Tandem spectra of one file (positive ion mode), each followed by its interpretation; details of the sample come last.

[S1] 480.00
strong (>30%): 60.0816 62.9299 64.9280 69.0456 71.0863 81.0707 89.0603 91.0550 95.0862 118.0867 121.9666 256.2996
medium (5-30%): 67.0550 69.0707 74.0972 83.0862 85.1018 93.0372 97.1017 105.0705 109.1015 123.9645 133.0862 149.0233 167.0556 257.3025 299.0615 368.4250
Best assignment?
By mass alone: 133.0862 C6H13O3+, 118.0867 C5H12NO2+, 109.1015 C8H13+, 97.1017 C7H13+. Retention time: 788 s.

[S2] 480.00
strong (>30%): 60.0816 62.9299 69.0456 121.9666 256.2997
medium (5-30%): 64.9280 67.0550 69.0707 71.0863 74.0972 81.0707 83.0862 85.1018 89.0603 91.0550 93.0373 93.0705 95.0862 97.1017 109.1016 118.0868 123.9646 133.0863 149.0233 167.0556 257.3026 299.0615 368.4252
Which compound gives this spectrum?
By mass alone: 133.0863 C6H13O3+, 118.0868 C5H12NO2+, 109.1016 C8H13+, 97.1017 C7H13+. Retention time: 789 s.

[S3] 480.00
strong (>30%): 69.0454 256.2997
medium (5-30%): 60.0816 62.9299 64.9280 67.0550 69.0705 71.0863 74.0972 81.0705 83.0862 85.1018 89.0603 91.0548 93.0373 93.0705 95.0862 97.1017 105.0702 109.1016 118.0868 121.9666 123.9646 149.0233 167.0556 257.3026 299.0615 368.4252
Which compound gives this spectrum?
By mass alone: 118.0868 C5H12NO2+, 109.1016 C8H13+, 105.0702 C8H9+. Retention time: 789 s.

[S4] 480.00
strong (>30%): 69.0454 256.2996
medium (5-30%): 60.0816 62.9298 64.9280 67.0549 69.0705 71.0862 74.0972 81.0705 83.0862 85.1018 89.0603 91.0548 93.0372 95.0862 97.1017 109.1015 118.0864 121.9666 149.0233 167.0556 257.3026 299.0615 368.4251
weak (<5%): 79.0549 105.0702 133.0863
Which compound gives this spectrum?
By mass alone: 118.0864 C5H12NO2+, 109.1015 C8H13+, 97.1017 C7H13+. Retention time: 790 s.

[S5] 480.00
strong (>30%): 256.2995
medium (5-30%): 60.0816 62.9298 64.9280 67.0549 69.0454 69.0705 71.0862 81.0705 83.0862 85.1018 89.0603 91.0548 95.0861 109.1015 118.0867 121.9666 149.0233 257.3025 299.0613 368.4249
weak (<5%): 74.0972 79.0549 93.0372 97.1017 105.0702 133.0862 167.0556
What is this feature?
By mass alone: 118.0867 C5H12NO2+, 109.1015 C8H13+. Retention time: 790 s.

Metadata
Study organism: Water
Method: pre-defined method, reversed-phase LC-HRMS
Material: drinking water passive sampler extract
